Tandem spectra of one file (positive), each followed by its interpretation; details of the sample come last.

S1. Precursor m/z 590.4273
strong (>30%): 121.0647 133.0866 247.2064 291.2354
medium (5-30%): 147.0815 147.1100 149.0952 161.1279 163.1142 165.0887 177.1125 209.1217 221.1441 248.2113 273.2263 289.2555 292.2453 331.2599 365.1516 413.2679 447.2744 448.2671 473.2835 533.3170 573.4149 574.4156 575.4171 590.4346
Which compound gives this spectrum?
Ion formula probably C31H60NO9+. A better scan would help confirm this. Estimated probability 0.73. Retention 11.5 min.
Candidates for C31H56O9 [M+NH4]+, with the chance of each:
- CCCCCCCCCc1ccc(OCCOCCOCCOCCOCCOCCOCCOCCO)cc1: 0.31
- CCCCCCCCCc1ccccc1OCCOCCOCCOCCOCCOCCOCCOCCO: 0.03
- other: 0.66
Peaks:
- 292.2453 = C15H34NO4+
- 291.2354 = C19H31O2+
- 289.2555 = C20H33O+
- 247.2064 = C17H27O+
- 149.0952 = C10H13O+
- 147.0815 = C10H11O+
- 121.0647 = C8H9O+

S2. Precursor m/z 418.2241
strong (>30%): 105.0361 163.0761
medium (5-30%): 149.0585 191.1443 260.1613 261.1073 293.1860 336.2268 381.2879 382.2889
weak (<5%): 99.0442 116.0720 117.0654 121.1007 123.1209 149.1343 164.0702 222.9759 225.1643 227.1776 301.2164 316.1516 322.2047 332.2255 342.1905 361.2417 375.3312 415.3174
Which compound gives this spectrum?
C23H32NO6+; most likely C23H28O6 as [M+NH4]+. No structure assigned. Class: Benzene and substituted derivatives. Another ion of the same compound would help confirm this. Estimated probability 0.85. Retention 11.5 min.
Peaks:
- 342.1905 = C17H28NO6+
- 332.2255 = C20H30NO3+
- 322.2047 = C18H28NO4+
- 301.2164 = C20H29O2+
- 225.1643 = C17H21+
- 191.1443 = C13H19O+
- 163.0761 = C10H11O2+
- 149.1343 = C11H17+
- 149.0585 = C9H9O2+
- 121.1007 = C9H13+
- 99.0442 = C5H7O2+

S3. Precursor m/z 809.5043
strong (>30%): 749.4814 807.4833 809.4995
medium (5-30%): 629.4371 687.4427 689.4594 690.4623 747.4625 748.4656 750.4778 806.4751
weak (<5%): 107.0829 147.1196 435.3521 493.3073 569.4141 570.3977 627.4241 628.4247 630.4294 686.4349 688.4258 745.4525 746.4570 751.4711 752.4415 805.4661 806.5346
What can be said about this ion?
Precursor loses C2H4O2 to 749.4814, C6H12O6 to 629.4371. No confident formula. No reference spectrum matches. Retention 11.8 min.

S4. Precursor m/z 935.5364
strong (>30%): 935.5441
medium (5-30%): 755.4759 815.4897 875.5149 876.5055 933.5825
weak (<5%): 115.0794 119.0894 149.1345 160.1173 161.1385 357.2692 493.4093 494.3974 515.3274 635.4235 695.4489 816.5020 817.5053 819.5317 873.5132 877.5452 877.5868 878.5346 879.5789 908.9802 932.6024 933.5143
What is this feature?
Precursor loses C2H4O2 to 875.5149, C6H12O6 to 755.4759. No confident formula. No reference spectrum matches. Retention 12.1 min.

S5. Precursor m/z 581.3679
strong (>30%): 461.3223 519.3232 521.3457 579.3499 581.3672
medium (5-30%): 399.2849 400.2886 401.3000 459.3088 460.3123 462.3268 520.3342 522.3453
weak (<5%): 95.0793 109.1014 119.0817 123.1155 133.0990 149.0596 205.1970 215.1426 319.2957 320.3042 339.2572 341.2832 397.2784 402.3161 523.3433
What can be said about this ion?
Precursor loses C2H4O2 to 521.3457, C6H12O6 to 401.3000. No confident formula. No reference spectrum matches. Retention 11.5 min.

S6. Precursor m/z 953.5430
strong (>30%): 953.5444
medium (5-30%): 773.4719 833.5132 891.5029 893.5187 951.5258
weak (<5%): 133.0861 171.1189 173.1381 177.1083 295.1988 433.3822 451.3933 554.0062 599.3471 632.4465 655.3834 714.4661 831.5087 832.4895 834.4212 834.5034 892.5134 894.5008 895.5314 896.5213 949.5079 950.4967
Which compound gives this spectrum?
Precursor loses C2H4O2 to 893.5187, C6H12O6 to 773.4719. No confident formula. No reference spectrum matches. Retention 11.7 min.

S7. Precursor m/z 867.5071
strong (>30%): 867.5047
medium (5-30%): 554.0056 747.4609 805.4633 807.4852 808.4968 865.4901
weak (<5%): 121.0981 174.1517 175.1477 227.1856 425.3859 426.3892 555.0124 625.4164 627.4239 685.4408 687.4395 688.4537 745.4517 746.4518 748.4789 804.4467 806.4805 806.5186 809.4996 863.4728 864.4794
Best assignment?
Precursor loses C2H4O2 to 807.4852, C6H12O6 to 687.4395. No confident formula. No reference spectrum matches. Retention 11.6 min.

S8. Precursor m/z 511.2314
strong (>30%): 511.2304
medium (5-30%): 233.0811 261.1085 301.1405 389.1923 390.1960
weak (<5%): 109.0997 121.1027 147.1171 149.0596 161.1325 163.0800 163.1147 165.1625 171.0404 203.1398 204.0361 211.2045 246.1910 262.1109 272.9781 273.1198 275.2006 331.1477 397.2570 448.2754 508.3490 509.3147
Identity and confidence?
Ion formula probably C27H36NaO8+. Estimated probability 0.65. Retention 11.5 min.
Peaks:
- 511.2304 = precursor
- 261.1085 = C13H18NaO4+
- 211.2045 = C14H27O+
- 203.1398 = C12H20NaO+
- 171.0404 = C9H8NaO2+
- 161.1325 = C12H17+
- 149.0596 = C9H9O2+
- 147.1171 = C11H15+
- 121.1027 = C9H13+

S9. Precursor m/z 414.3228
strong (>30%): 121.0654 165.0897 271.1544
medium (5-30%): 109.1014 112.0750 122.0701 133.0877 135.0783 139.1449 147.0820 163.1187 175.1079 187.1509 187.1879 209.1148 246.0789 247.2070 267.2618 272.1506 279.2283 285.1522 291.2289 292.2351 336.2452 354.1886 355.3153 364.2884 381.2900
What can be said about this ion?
Ion formula probably C23H44NO5+. Estimated probability 0.86. Retention 11.6 min.
Peaks:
- 364.2884 = C22H38NO3+
- 272.1506 = C13H22NO5+
- 271.1544 = C14H23O5+
- 209.1148 = C12H17O3+
- 165.0897 = C10H13O2+
- 147.0820 = C10H11O+
- 121.0654 = C8H9O+
- 112.0750 = C6H10NO+
- 109.1014 = C8H13+

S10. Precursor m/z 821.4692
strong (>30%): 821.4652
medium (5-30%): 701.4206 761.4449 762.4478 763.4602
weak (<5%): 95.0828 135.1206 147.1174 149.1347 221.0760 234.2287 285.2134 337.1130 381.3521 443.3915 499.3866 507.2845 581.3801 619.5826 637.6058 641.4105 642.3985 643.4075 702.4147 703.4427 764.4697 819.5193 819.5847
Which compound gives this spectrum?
Ion formula probably C42H70NaO14+. Estimated probability 0.58. Retention 11.9 min.
Peaks:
- 821.4652 = precursor
- 761.4449 = C40H66NaO12+
- 581.3801 = C34H54NaO6+
- 507.2845 = C24H43O11+
- 499.3866 = C34H52NaO+
- 443.3915 = C30H51O2+
- 221.0760 = C10H14NaO4+
- 147.1174 = C11H15+

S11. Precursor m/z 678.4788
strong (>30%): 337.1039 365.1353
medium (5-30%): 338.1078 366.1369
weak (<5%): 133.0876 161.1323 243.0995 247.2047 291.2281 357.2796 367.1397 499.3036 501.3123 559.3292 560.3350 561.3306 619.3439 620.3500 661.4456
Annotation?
Ion formula probably C35H68NO11+. A better scan would help confirm this. Retention 11.5 min.

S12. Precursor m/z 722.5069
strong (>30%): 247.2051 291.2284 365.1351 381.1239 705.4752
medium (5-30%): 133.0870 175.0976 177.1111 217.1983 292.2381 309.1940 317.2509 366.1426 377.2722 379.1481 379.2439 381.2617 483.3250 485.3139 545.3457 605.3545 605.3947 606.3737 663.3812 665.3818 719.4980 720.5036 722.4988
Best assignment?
Ion formula probably C37H72NO12+. Retention 11.5 min.

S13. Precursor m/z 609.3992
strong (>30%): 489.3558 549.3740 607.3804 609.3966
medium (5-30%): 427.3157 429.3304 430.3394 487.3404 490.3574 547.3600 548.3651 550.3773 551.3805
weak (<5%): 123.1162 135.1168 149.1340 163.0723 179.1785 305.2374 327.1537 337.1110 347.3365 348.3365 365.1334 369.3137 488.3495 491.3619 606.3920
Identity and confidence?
Ion formula probably C32H58NaO9+. Estimated probability 0.53. Retention 11.8 min.
Peaks:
- 609.3966 = precursor
- 549.3740 = C30H54NaO7+
- 429.3304 = C26H46NaO3+
- 427.3157 = C26H44NaO3+
- 369.3137 = C24H42NaO+
- 163.0723 = C8H12NaO2+
- 149.1340 = C11H17+
- 135.1168 = C10H15+

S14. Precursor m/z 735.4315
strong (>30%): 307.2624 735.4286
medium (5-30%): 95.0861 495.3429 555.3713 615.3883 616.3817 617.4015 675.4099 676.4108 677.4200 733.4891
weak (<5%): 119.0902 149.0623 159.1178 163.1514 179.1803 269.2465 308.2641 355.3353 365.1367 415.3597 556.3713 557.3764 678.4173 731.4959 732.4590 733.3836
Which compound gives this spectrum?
Precursor loses C2H4O2 to 675.4099, C6H12O6 to 555.3713. Low-mass fragments fit 95.0861 C7H11+. No confident formula. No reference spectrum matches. Retention 12.1 min.

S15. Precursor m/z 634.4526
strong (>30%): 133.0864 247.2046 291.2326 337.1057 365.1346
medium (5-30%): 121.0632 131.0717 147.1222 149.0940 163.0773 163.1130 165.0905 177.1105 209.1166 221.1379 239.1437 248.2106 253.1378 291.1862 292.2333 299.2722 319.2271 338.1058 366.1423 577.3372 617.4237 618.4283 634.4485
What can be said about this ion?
[M+NH4]+ of C33H60O10, probably Nonoxynol-9, CCCCCCCCCc1ccc(OCCOCCOCCOCCOCCOCCOCCOCCOCCO)cc1. Estimated probability 0.77. Retention 11.5 min.
Candidates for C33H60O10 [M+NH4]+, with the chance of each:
- Nonoxynol-9, CCCCCCCCCc1ccc(OCCOCCOCCOCCOCCOCCOCCOCCOCCO)cc1: 0.77
- CCC(C)CCC(CC)c1ccc(OCCOCCOCCOCCOCCOCCOCCOCCOCCO)cc1: 0.06
- CCC(C)CC(C)(CC)c1ccc(OCCOCCOCCOCCOCCOCCOCCOCCOCCO)cc1: 0.06
- CCCCCCCCCc1ccccc1OCCOCCOCCOCCOCCOCCOCCOCCOCCO: 0.04
- other: 0.07
Peaks:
- 634.4485 = precursor
- 618.4283 = C32H60NO10+
- 617.4237 = C33H61O10+
- 366.1423 = C14H24NO10+
- 319.2271 = C20H31O3+
- 299.2722 = C22H35+
- 291.2326 = C19H31O2+ (piece *CCOCCOc1ccc(CCCCCCCCC)cc1)
- 247.2046 = C17H27O+ (piece *CCOc1ccc(CCCCCCCCC)cc1)
- 239.1437 = C17H19O+
- 221.1379 = C10H21O5+ (piece *CCOCCOCCOCCOCCO)
- 209.1166 = C12H17O3+
- 177.1105 = C8H17O4+ (piece *CCOCCOCCOCCO)
- 165.0905 = C10H13O2+
- 163.1130 = C11H15O+
- 163.0773 = C10H11O2+
- 133.0864 = C6H13O3+ (piece *CCOCCOCCO)
- 131.0717 = C6H11O3+
- 121.0632 = C8H9O+

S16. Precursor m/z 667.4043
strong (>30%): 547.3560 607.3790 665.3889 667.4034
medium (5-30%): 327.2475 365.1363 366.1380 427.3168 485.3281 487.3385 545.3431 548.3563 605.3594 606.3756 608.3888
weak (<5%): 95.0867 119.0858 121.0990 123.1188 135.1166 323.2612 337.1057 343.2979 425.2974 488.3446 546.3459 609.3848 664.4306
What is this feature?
Precursor loses C2H4O2 to 607.3790, C6H12O6 to 487.3385. Low-mass fragments fit 95.0867 C7H11+. No confident formula. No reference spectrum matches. Retention 11.4 min.

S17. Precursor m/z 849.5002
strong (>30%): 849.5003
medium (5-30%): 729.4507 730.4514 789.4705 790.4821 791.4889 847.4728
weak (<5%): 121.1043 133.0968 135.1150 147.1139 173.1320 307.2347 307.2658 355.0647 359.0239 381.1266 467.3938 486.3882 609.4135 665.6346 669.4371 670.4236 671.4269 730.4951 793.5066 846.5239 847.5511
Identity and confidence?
Precursor loses C6H12O6 to 669.4371. No confident formula. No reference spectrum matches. Retention 12.1 min.

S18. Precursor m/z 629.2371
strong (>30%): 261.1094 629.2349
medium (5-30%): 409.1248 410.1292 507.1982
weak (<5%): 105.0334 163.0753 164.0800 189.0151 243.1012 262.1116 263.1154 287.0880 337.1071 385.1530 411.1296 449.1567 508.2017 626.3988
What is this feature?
Ion formula probably C34H38NaO10+. Estimated probability 0.65. Retention 11.6 min.
Peaks:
- 629.2349 = precursor
- 189.0151 = C8H6NaO4+
- 163.0753 = C10H11O2+
- 105.0334 = C7H5O+

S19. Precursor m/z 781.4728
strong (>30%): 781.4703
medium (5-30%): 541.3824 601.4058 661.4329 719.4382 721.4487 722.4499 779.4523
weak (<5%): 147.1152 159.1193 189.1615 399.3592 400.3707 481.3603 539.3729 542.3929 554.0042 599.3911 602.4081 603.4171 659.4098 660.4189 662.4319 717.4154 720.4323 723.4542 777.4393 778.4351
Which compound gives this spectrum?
Precursor loses C2H4O2 to 721.4487, C6H12O6 to 601.4058. No confident formula. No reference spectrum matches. Retention 11.7 min.

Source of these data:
Organism listed for the study: Colostethus panamansis
Acquired on: maXis
Study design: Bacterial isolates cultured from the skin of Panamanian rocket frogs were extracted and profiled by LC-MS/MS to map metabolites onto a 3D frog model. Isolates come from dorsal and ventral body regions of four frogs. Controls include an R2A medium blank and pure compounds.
Medium: R2A broth
Extract: ethyl acetate
Setting: dorsal skin
Data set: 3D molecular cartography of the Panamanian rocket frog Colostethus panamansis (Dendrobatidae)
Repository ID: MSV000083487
